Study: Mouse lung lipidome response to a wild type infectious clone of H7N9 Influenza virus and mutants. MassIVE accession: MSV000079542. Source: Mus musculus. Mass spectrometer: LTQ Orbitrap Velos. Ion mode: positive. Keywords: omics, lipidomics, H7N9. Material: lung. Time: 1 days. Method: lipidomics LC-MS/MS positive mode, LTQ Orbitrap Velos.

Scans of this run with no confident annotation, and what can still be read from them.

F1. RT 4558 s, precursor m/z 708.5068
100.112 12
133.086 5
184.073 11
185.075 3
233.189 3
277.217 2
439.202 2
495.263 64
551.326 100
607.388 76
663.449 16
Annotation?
Losses from the precursor: C2H7N to 663.449. Small ions: 133.086 C6H13O3+, 100.112 C6H14N+.

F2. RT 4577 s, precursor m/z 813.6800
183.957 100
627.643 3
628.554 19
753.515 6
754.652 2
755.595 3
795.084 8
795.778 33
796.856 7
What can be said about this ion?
Tentative composition C47H94N2O6P+. This scan alone may not settle the call.

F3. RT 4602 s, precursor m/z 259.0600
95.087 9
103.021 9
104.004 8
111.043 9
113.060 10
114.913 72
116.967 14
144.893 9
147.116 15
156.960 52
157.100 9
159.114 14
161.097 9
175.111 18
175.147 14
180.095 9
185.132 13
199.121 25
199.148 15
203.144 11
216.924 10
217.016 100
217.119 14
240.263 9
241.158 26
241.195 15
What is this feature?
No annotation.

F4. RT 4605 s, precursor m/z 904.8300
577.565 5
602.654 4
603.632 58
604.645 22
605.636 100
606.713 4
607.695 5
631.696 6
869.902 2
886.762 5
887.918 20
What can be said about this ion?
The ion is C57H110NO6+. This scan alone may not settle the call.

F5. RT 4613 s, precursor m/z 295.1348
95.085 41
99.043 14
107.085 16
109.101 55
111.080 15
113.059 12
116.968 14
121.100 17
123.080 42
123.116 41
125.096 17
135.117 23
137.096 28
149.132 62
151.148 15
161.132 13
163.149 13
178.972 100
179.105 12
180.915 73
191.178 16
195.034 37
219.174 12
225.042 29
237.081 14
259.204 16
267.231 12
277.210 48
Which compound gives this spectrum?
Small ions: 161.132 C12H17+, 151.148 C11H19+, 149.132 C11H17+, 137.096 C9H13O+, 135.117 C10H15+, 125.096 C8H13O+, 123.116 C9H15+, 121.100 C9H13+, 109.101 C8H13+, 107.085 C8H11+, 95.085 C7H11+.

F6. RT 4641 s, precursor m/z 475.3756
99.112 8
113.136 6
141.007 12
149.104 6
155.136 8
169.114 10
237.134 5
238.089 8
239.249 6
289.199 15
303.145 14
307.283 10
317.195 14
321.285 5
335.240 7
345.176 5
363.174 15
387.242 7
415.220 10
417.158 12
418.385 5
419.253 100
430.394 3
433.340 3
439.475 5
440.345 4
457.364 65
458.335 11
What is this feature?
Tentative composition C30H51O4+. Much of the strong signal is not assigned to this ion.

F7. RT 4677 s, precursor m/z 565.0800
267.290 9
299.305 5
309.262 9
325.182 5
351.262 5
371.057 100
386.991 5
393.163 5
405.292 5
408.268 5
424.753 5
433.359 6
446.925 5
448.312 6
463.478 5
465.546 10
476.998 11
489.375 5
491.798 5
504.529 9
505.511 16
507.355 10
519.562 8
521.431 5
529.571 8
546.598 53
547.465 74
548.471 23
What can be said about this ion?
Tentative composition C16H27N2O16P2+.

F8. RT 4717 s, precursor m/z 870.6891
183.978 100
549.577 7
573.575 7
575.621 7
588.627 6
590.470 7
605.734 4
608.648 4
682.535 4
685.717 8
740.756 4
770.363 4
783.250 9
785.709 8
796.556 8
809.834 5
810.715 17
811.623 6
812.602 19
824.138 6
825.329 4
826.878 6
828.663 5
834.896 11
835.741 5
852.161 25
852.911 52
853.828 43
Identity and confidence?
Tentative composition C50H97NO8P+.

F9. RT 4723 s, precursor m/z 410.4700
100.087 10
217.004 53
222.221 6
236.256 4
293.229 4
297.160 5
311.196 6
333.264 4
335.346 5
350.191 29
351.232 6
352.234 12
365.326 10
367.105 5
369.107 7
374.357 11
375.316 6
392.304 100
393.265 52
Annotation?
Tentative composition C28H60N+.

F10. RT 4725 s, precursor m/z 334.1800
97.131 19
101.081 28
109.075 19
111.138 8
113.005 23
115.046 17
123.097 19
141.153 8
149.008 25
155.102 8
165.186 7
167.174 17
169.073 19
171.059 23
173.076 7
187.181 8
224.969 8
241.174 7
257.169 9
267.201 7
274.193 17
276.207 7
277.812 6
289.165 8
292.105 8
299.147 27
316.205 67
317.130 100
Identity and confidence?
Small ions: 109.075 C6H9N2+, 101.081 C3H9N4+.

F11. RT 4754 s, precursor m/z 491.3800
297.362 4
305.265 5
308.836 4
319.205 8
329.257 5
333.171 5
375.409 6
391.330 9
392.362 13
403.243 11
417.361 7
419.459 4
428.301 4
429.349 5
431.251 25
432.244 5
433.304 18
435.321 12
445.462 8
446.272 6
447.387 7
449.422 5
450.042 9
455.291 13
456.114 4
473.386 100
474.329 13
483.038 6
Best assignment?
Tentative composition C29H51N2O4+. This scan alone may not settle the call. Much of the strong signal is not assigned to this ion.

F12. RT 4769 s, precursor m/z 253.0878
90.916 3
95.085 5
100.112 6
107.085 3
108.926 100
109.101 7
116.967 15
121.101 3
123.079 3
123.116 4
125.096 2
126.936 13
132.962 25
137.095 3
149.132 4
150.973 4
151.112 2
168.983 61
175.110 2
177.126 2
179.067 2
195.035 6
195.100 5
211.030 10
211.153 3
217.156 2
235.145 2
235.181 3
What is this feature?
Small ions: 109.101 C8H13+.

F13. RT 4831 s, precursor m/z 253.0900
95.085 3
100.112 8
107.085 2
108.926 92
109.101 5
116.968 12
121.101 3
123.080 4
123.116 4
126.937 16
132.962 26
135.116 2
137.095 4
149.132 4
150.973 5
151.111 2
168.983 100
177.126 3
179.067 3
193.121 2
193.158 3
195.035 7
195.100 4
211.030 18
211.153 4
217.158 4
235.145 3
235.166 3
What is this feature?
Small ions: 109.101 C8H13+.

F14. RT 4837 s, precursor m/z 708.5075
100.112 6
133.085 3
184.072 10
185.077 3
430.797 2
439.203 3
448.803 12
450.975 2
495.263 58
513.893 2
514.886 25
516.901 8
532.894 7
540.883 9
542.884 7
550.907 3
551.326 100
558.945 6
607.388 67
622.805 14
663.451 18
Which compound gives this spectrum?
Losses from the precursor: C2H7N to 663.451. Small ions: 100.112 C6H14N+. Formula candidates: C44H71NO4P+ (55% of fragment height).

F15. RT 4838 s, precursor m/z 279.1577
95.085 27 C7H11+
107.085 16 C8H11+
109.101 29 C8H13+
111.116 9 C8H15+
116.968 17
121.101 31 C9H13+
123.080 34 C8H11O+
123.116 18 C9H15+
133.100 9 C10H13+
135.080 9 C9H11O+
135.116 16 C10H15+
137.095 42 C9H13O+
139.074 8 C8H11O2+
139.112 10 C9H15O+
149.023 100 C8H5O3+
149.131 13 C11H17+
151.112 9 C10H15O+
163.112 9 C11H15O+
177.126 10 C12H17O+
191.142 9 C13H19O+
203.177 9
219.173 13
221.113 19
221.189 10
237.084 10
261.140 14
261.176 17
261.220 30
What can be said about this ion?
Ion C16H23O4+, likely [M+H]+ of C16H22O4; structure open. Confidence 0.83.
Chance of each structure for C16H22O4 [M+H]+: Dibutyl phthalate, CCCCOC(=O)c1ccccc1C(=O)OCCCC (7%) | Octyl hydrogen phthalate, CCCCCCCCOC(=O)c1ccccc1C(=O)O (4%) | not listed (89%)

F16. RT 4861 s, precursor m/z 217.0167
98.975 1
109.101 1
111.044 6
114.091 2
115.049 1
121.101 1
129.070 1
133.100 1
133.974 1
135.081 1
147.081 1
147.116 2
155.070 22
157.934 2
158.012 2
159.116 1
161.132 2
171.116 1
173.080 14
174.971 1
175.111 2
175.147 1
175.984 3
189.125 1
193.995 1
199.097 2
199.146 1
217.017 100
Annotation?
Small ions: 111.044 C6H7O2+.

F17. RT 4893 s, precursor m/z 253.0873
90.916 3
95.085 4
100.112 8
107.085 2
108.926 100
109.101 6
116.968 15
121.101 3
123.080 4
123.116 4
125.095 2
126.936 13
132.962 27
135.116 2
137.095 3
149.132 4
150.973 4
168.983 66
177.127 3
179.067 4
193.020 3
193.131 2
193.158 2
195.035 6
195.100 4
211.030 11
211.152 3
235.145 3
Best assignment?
Small ions: 109.101 C8H13+.

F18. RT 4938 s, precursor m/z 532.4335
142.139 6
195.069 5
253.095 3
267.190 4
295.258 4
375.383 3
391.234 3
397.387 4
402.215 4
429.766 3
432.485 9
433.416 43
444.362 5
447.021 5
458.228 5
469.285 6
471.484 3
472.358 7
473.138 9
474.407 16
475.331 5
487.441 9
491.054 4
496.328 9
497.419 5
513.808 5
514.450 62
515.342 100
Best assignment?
Tentative composition C33H58NO4+. This scan alone may not settle the call.

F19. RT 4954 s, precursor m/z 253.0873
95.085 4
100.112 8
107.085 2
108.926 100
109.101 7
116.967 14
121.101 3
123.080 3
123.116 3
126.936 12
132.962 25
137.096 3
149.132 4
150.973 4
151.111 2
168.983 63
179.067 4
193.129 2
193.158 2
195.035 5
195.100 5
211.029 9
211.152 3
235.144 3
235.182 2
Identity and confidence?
Small ions: 109.101 C8H13+.
